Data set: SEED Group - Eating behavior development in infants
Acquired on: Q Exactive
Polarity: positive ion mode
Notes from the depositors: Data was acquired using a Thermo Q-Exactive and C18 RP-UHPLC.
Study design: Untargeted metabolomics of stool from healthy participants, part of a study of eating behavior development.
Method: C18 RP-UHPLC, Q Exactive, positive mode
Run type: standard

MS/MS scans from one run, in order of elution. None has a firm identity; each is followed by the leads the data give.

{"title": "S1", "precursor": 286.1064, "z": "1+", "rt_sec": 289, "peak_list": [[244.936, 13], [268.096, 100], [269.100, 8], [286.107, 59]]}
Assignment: [M+H]+ of C16H15NO4, probably Coumarin 343, O=C(O)c1cc2cc3c4c(c2oc1=O)CCCN4CCC3. Likely class: Coumarins and derivatives.
Peak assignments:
  286.107 C16H16NO4+ precursor
  268.096 C16H14NO3+ (H2O lost)
Chance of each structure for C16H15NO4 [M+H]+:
  Coumarin 343, O=C(O)c1cc2cc3c4c(c2oc1=O)CCCN4CCC3 (75%)
  other (25%)

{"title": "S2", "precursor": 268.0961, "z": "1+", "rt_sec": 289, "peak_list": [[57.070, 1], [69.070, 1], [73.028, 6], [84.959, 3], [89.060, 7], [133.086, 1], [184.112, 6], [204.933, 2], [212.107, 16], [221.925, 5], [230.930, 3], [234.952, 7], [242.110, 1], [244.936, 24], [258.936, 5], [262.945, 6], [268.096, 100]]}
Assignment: Composition C16H14NO3+; not identified further.

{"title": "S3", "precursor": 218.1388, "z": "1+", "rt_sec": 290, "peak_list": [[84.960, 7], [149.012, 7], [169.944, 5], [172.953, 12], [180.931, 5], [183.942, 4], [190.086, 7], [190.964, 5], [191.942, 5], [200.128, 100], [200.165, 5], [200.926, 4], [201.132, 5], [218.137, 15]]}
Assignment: Ion formula probably C10H20NO4+.
Peak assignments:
  218.137 C10H20NO4+ precursor
  200.128 C10H18NO3+ (H2O lost)

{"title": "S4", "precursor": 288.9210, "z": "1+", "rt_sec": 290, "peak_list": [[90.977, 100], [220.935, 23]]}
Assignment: Reads as inorganic or metal-containing ion.

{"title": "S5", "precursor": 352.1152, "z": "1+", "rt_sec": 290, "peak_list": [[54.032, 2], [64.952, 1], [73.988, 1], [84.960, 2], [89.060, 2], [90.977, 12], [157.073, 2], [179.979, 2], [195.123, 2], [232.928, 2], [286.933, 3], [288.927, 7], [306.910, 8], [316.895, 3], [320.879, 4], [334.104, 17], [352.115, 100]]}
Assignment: Ion formula probably C15H18N3O7+. May be an in-source fragment.

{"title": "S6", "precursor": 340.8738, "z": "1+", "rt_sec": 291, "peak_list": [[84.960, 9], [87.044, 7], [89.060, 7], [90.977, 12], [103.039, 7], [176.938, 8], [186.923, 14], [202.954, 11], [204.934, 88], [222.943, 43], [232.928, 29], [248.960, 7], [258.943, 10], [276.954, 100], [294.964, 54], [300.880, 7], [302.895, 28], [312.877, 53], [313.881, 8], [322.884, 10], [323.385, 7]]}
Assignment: Reads as inorganic or metal-containing ion.

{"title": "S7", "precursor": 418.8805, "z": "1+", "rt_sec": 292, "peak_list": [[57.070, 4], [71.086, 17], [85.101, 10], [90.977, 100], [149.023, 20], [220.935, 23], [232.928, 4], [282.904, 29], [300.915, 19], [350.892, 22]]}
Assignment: Reads as inorganic or metal-containing ion.

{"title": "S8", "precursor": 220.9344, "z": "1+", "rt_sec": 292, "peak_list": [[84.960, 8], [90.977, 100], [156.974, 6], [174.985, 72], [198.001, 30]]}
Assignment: Reads as inorganic or metal-containing ion.
